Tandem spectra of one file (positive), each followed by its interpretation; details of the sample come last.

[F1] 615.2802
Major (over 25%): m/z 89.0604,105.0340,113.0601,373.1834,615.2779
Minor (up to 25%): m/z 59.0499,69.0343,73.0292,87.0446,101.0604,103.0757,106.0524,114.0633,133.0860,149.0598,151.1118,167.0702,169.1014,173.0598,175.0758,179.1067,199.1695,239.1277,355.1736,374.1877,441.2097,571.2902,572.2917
Mass differences fit CO2 to 571.2902. Fragments with one fitting formula: 113.0601 C6H9O2+, 101.0604 C5H9O2+, 89.0604 C4H9O2+, 87.0446 C4H7O2+, 73.0292 C3H5O2+, 69.0343 C4H5O+, 59.0499 C3H7O+. Possible markers: 89.0604 (polyethylene glycol unit). No confident formula. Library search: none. RT 15.0 min.

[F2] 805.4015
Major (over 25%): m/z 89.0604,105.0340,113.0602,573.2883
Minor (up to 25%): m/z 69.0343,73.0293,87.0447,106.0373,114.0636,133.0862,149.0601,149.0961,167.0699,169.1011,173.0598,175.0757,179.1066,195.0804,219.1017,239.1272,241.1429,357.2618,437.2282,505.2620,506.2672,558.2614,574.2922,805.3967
Fragments with one fitting formula: 169.1011 C13H13+, 113.0602 C6H9O2+, 89.0604 C4H9O2+, 87.0447 C4H7O2+, 73.0293 C3H5O2+, 69.0343 C4H5O+. Possible markers: 89.0604 (polyethylene glycol unit). No confident formula. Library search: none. RT 15.0 min.

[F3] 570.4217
Major (over 25%): m/z 199.1694 [C12H23O2+]
Minor (up to 25%): m/z 89.0603 [C4H9O2+],105.0339,113.0601 [C6H9O2+],133.0861,200.1727
Tentatively CCCCCCCCCC(=O)OCCOCCOCCOCCOCCOCCOCCOCCOCC or a related isomer (C28H56O10, [M+NH4]+). Class: Fatty Acyls. RT 15.2 min.
Chance of each structure for C28H56O10 [M+NH4]+: CCCCCCCCCC(=O)OCCOCCOCCOCCOCCOCCOCCOCCOCC (0.42); CCCCCCCCCCCC(=O)OCCOCCOCCOCCOCCOCCOCCOCCO (0.05); not listed (0.53)

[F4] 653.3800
Major (over 25%): m/z 113.0602 [C6H9O2+],187.0368 [C4H12O6P+]
Minor (up to 25%): m/z 98.9848 [H4O4P+],105.0340 [C7H5O+],114.0635,125.0001 [C2H6O4P+],133.0862,151.1120,169.1014 [C13H13+],173.0599 [C11H9O2+],175.0757 [C11H11O2+],197.0965 [C14H13O+],197.1175,215.1067 [C14H15O2+],225.0915,227.1429 [C16H19O+],237.1274,255.1378,273.1490,283.2631 [C18H35O2+],287.1268,301.1438 [C18H21O4+],327.1929 [C14H32O6P+],345.1692,397.1833,398.1869,651.2760,651.3466
Tentative composition C28H63O12P2+. This ion alone may not settle the call. RT 14.9 min.

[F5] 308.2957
Major (over 25%): m/z 57.0708 [C4H9+],67.0550 [C5H7+],69.0707 [C5H9+],72.0452 [C3H6NO+],81.0706 [C6H9+],83.0863 [C6H11+],95.0862 [C7H11+],97.1018 [C7H13+],109.1017 [C8H13+],113.0602,114.0917 [C6H12NO+],123.1172 [C9H15+],149.0236
Minor (up to 25%): m/z 55.0551 [C4H7+],71.0863 [C5H11+],93.0705 [C7H9+],100.0763 [C5H10NO+],107.0862 [C8H11+],111.1172 [C8H15+],121.1014 [C9H13+],128.1076 [C7H14NO+],133.1015,135.1169 [C10H15+],137.1324 [C10H17+],142.1226 [C8H16NO+],143.0858,156.1385 [C9H18NO+],291.2682 [C20H35O+]
Tentative composition C20H38NO+. This spectrum alone may not be enough to confirm it. RT 14.9 min.

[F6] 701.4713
Major (over 25%): m/z 89.0604 [C4H9O2+],113.0601 [C6H9O2+],199.1694 [C12H23O2+]
Minor (up to 25%): m/z 69.0343,71.0863,73.0293,81.0706,87.0448 [C4H7O2+],95.0862,105.0340 [C7H5O+],114.0633,133.0861,173.0596,200.1727
Likely CCCCCCCCCC(=O)OCCOCCOCCOCCOCCOCCOCCOCCOCCOCCOCCOCCO (C34H68O14, [M+H]+). Class: Fatty Acyls. RT 14.9 min.
Chance of each structure for C34H68O14 [M+H]+: CCCCCCCCCC(=O)OCCOCCOCCOCCOCCOCCOCCOCCOCCOCCOCCOCCO (0.72); not listed (0.28)

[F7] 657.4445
Major (over 25%): m/z 199.1694 [C12H23O2+]
Minor (up to 25%): m/z 69.0343,72.0452,87.0447,89.0604 [C4H9O2+],105.0340 [C7H5O+],113.0602 [C6H9O2+],133.0862,173.0599,200.1728
Likely CCCCCCCCCC(=O)OCCOCCOCCOCCOCCOCCOCCOCCOCCOCCOCCO (C32H64O13, [M+H]+). RT 15.0 min.
Chance of each structure for C32H64O13 [M+H]+: CCCCCCCCCC(=O)OCCOCCOCCOCCOCCOCCOCCOCCOCCOCCOCCO (0.70); not listed (0.30)

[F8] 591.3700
Major (over 25%): m/z 113.0602 [C6H9O2+],591.3718 [precursor]
Minor (up to 25%): m/z 87.0447,89.0604 [C4H9O2+],105.0340 [C7H5O+],114.0636,125.0003,133.0863,151.1116,167.0708,169.1013,173.0599 [C11H9O2+],175.0756,179.1070,195.0805,197.0965 [C14H13O+],197.1175,215.1072,225.0913,239.1288,367.2837,589.4175
Tentatively CCCCCCCCC(=O)OCCOCCOCCOCCOCCOCCOCCOCCOCCOC (C28H56O11, [M+Na]+). This ion alone may not settle the call. RT 14.9 min.

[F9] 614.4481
Major (over 25%): m/z 113.0602 [C6H9O2+],199.1694 [C12H23O2+]
Minor (up to 25%): m/z 69.0343,87.0448,89.0604 [C4H9O2+],105.0340 [C7H5O+],114.0634,133.0862,173.0600,200.1728,354.3366
Tentative composition C30H64NO11+. RT 15.2 min.

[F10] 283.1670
Major (over 25%): m/z 57.0708 [C4H9+],69.0707 [C5H9+],71.0864 [C5H11+],85.1019 [C6H13+],98.9847 [H4O4P+]
Minor (up to 25%): m/z 55.0551 [C4H7+],58.0741,67.0550 [C5H7+],72.0898,81.0706 [C6H9+],83.0863 [C6H11+],86.1053,89.0604 [C4H9O2+],93.0706 [C7H9+],95.0862 [C7H11+],97.0655 [C6H9O+],97.1018 [C7H13+],100.0762,107.0860 [C8H11+],109.1018 [C8H13+],111.0809 [C7H11O+],111.1173 [C8H15+],114.0917,121.1015 [C9H13+],133.0861,135.1172 [C10H15+],143.0106 [C2H8O5P+],149.1325 [C11H17+]
Tentative composition C12H28O5P+. This spectrum alone may not be enough to confirm it. RT 15.1 min.

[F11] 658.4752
Major (over 25%): m/z 89.0604 [C4H9O2+],113.0601 [C6H9O2+],199.1694 [C12H23O2+]
Minor (up to 25%): m/z 59.0500,69.0343 [C4H5O+],72.0452,73.0292 [C3H5O2+],81.0705,87.0447 [C4H7O2+],95.0862,105.0340 [C7H5O+],114.0633,133.0860,151.1117,169.1012,173.0600 [C11H9O2+],175.0753,195.0836,200.1728,429.2324,430.2375
Tentative composition C32H68NO12+. RT 15.1 min.

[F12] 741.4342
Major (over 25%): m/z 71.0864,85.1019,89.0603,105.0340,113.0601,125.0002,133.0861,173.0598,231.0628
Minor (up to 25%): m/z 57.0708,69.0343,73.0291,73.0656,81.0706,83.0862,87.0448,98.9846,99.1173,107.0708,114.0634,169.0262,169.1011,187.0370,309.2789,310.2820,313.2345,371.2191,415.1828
Fragments with one fitting formula: 169.1011 C13H13+, 113.0601 C6H9O2+, 89.0603 C4H9O2+, 87.0448 C4H7O2+, 85.1019 C6H13+, 83.0862 C6H11+, 81.0706 C6H9+, 73.0291 C3H5O2+, 71.0864 C5H11+, 69.0343 C4H5O+, 57.0708 C4H9+. Possible markers: 89.0603 (polyethylene glycol unit). No confident formula. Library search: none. RT 15.0 min.

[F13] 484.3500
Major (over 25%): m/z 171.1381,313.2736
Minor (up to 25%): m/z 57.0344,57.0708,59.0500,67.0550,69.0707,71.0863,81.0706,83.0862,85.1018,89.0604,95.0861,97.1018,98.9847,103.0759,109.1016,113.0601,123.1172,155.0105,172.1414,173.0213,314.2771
Fragments with one fitting formula: 113.0601 C6H9O2+, 109.1016 C8H13+, 103.0759 C5H11O2+, 95.0861 C7H11+, 85.1018 C6H13+, 83.0862 C6H11+, 81.0706 C6H9+, 71.0863 C5H11+, 59.0500 C3H7O+, 57.0708 C4H9+. No confident formula. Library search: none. RT 14.9 min.

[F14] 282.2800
Major (over 25%): m/z 57.0708 [C4H9+],71.0863 [C5H11+],85.1018 [C6H13+],98.9847,282.2789 [precursor]
Minor (up to 25%): m/z 69.0707 [C5H9+],72.0895,81.0706 [C6H9+],83.0862 [C6H11+],86.1051,89.0604,95.0861 [C7H11+],97.0655 [C6H9O+],97.1018 [C7H13+],99.1174 [C7H15+],100.0763 [C5H10NO+],107.0861 [C8H11+],109.1017 [C8H13+],111.0809 [C7H11O+],111.1172 [C8H15+],114.0917 [C6H12NO+],116.9949,121.1016 [C9H13+],133.0862,135.1170 [C10H15+],143.0106,149.1326 [C11H17+],247.2424 [C18H31+]
The ion is C18H36NO+. RT 15.1 min.

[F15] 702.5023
Major (over 25%): m/z 89.0603 [C4H9O2+],105.0340 [C7H5O+],113.0601 [C6H9O2+],199.1694 [C12H23O2+]
Minor (up to 25%): m/z 59.0500 [C3H7O+],69.0343 [C4H5O+],73.0293 [C3H5O2+],81.0704 [C6H9+],87.0446 [C4H7O2+],95.0859,101.0601,107.0857,114.0634,121.1012,123.1168,133.0862,149.0596,151.1118 [C10H15O+],165.0727,167.0699,169.1005,173.0599 [C11H9O2+],175.0753 [C11H11O2+],179.1065 [C11H15O2+],195.0811,197.1168,200.1723,239.1268
Tentatively CCCCCCCCCCCC(=O)OCCOCCOCCOCCOCCOCCOCCOCCOCCOCCOCCO or a related isomer (C34H68O13, [M+NH4]+). RT 15.0 min.
Chance of each structure for C34H68O13 [M+NH4]+: CCCCCCCCCCCC(=O)OCCOCCOCCOCCOCCOCCOCCOCCOCCOCCOCCO (0.68); not listed (0.32)

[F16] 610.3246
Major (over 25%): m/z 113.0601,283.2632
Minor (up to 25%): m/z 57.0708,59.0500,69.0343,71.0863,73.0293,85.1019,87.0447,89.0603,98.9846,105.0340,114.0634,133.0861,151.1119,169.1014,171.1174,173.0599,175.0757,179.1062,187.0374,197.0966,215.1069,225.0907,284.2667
Fragments with one fitting formula: 113.0601 C6H9O2+, 89.0603 C4H9O2+, 69.0343 C4H5O+. Possible markers: 89.0603 (polyethylene glycol unit). No confident formula. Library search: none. RT 15.0 min.

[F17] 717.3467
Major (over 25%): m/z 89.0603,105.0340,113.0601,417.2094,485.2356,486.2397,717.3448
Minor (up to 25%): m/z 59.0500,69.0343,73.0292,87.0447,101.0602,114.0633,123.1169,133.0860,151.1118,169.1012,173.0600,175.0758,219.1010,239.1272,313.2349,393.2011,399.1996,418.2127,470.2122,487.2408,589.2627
Fragments with one fitting formula: 113.0601 C6H9O2+, 89.0603 C4H9O2+, 87.0447 C4H7O2+, 73.0292 C3H5O2+, 69.0343 C4H5O+. Possible markers: 89.0603 (polyethylene glycol unit). No confident formula. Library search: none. RT 15.2 min.

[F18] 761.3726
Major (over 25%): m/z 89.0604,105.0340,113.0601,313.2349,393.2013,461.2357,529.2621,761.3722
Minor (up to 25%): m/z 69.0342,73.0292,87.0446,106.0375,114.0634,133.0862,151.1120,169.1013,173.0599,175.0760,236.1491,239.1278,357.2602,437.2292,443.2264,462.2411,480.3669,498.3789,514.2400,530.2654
Fragments with one fitting formula: 169.1013 C13H13+, 113.0601 C6H9O2+, 89.0604 C4H9O2+, 87.0446 C4H7O2+, 73.0292 C3H5O2+, 69.0342 C4H5O+. Possible markers: 89.0604 (polyethylene glycol unit). No confident formula. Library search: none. RT 15.1 min.

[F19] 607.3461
Major (over 25%): m/z 89.0604 [C4H9O2+],105.0340 [C7H5O+],113.0601 [C6H9O2+],283.2631 [C18H35O2+],607.3456 [precursor]
Minor (up to 25%): m/z 57.0708,59.0500 [C3H7O+],69.0344 [C4H5O+],71.0863 [C5H11+],73.0291 [C3H5O2+],87.0448 [C4H7O2+],114.0633,121.1013 [C9H13+],123.1169 [C9H15+],124.9999 [C4H6KO2+],133.0862,149.0964 [C10H13O+],151.0755 [C9H11O2+],151.1120 [C10H15O+],167.0704 [C9H11O3+],173.0600 [C11H9O2+],175.0752 [C11H11O2+],177.0911 [C11H13O2+],179.1068 [C11H15O2+],195.1016,197.1174 [C11H17O3+],239.1279 [C13H19O4+],605.3568
Tentatively CCCCCCCCCC(=O)OCCOCCOCCOCCOCCOCCOCCOCCOCCO (C28H56O11, [M+K]+). This ion alone may not settle the call. RT 15.2 min.

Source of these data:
Species: Theonella swinhoei
Mass spectrometer: Q Exactive
Strain: yellow chemotype
Dataset: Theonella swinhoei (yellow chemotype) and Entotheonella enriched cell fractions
